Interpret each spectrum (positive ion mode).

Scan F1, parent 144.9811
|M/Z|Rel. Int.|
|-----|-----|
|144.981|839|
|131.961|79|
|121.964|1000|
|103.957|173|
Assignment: Likely inorganic or metal-containing ion. Confidence 0.80. Elutes at 8.7 min.

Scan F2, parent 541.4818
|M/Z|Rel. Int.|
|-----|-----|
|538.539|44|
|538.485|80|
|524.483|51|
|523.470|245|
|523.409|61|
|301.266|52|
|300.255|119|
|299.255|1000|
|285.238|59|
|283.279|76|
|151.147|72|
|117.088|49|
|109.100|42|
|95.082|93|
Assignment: Best ion formula, uncertain: C33H65O5+. Elutes at 8.8 min.
Fragment ions: 523.470 = C33H63O4+ (loss of H2O) | 299.255 = C18H35O3+ | 151.147 = C11H19+ | 109.100 = C8H13+

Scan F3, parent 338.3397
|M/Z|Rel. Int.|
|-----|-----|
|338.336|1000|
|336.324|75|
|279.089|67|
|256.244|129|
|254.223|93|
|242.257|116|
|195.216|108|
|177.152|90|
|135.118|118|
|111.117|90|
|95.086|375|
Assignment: Fragments with one fitting formula: 111.117 C8H15+, 95.086 C7H11+. Elutes at 8.9 min.

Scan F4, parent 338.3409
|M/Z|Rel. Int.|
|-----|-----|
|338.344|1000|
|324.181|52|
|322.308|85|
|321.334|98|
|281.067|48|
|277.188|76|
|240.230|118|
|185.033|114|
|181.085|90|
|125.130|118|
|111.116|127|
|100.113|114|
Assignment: Best ion formula, uncertain: C22H44NO+. Elutes at 8.9 min.

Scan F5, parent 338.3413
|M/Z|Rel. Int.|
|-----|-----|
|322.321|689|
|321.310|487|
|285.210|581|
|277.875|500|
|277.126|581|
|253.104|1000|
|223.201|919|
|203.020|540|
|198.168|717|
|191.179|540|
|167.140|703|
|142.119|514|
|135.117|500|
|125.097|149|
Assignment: Fragments with one fitting formula: 135.117 C10H15+, 125.097 C8H13O+. Elutes at 9.0 min.

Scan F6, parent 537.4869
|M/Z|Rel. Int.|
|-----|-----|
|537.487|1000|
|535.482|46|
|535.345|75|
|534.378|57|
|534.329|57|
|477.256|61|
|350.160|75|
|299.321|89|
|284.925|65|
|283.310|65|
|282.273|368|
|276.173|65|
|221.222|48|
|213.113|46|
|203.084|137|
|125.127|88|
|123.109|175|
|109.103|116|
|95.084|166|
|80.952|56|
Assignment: Best ion formula, uncertain: C34H65O4+. This ion alone may not settle the call. Elutes at 9.0 min.

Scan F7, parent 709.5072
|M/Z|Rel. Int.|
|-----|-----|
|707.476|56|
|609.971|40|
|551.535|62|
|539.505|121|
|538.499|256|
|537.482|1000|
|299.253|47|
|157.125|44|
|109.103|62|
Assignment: Best ion formula, uncertain: C37H74O10P+. Elutes at 9.1 min.

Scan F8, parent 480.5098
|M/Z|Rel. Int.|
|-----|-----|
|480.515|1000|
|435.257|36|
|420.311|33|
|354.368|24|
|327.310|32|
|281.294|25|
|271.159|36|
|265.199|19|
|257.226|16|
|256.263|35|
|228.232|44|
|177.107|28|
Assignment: Best ion formula, uncertain: C32H66NO+. A better scan would help confirm this. Elutes at 9.2 min.

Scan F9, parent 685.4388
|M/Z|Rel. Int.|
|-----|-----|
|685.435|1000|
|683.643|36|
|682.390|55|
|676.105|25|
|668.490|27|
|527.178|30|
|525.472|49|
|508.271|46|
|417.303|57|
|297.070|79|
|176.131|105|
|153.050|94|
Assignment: Best ion formula, uncertain: C42H63NaO4P+. This ion alone may not settle the call. Elutes at 9.2 min.

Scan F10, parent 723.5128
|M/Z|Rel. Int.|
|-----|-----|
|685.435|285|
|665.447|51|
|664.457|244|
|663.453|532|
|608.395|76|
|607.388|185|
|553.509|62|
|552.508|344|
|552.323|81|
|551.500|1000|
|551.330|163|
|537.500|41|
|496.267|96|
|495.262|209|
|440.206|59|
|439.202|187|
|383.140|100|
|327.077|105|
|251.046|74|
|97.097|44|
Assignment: Best ion formula, uncertain: C38H76O10P+. Elutes at 9.2 min.
Fragment ions: 663.453 = C35H68O9P+ (loss of C3H8O) | 607.388 = C31H60O9P+ | 551.500 = C35H67O4+ | 551.330 = C27H52O9P+

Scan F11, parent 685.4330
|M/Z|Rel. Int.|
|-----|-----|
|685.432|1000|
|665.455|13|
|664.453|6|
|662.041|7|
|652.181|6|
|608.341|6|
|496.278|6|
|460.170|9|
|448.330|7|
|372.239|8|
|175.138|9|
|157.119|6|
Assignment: The ion is C42H63NaO4P+. This ion alone may not settle the call. Elutes at 9.2 min.

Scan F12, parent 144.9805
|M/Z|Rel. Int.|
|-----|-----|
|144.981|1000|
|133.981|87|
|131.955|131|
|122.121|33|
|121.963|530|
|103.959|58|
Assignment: Likely inorganic or metal-containing ion. Confidence 0.80. Elutes at 9.3 min.

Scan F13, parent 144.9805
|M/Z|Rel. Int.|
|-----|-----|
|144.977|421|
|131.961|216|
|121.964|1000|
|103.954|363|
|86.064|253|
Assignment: Likely inorganic or metal-containing ion. Confidence 0.80. Elutes at 9.3 min.

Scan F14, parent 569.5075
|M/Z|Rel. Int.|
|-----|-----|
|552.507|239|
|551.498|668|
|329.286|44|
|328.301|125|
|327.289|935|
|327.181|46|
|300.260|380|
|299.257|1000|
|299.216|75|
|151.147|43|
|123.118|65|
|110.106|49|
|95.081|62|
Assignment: Best ion formula, uncertain: C35H69O5+. Elutes at 9.3 min.
Fragment ions: 551.498 = C35H67O4+ (loss of H2O) | 327.289 = C20H39O3+ | 299.257 = C18H35O3+ | 151.147 = C11H19+ | 123.118 = C9H15+

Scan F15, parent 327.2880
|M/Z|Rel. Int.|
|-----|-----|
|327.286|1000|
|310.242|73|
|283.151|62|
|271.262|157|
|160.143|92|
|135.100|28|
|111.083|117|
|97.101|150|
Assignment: Fragments with one fitting formula: 160.143 C7H18N3O+, 135.100 C6H15O3+, 97.101 C7H13+. Elutes at 9.3 min.

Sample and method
Organism: Staphylococcus aureus
Instrument: maXis
Sample metadata: extract: ethyl acetate/methanol 50/50, SPE Oasis HLB; material: bacterial isolate extract; clinical group: atopic dermatitis
Data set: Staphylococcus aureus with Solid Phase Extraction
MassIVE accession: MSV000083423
